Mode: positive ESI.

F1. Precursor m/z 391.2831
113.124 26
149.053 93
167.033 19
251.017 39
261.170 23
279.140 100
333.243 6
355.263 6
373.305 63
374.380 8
Main product ions: 355.263 C24H35O2+, 167.033 C8H7O4+. Tentative composition C24H39O4+. Some main peaks are unassigned, so the spectrum may be mixed. tR 1459 s.

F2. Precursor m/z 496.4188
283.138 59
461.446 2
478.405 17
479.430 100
Ion formula C26H58NO7+; adduct and structure open. This scan alone may not settle the call. Some main peaks are unassigned, so the spectrum may be mixed. tR 1460 s.

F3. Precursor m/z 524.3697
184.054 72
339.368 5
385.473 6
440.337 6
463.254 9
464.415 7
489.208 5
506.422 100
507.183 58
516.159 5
Tentative composition C26H55NO7P+. Some main peaks are unassigned, so the spectrum may be mixed. tR 1463 s.

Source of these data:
Organism or sample type: Homo sapiens
Instrument: LTQ Orbitrap Velos
Run details: time: 0 h; material: primary human airway epithelial cells; method: lipidomics, positive mode, LTQ Orbitrap Velos, HSS T3 column; treatment: icMERS-CoV infection; extract: MPLEx chloroform/methanol, organic phase
Project: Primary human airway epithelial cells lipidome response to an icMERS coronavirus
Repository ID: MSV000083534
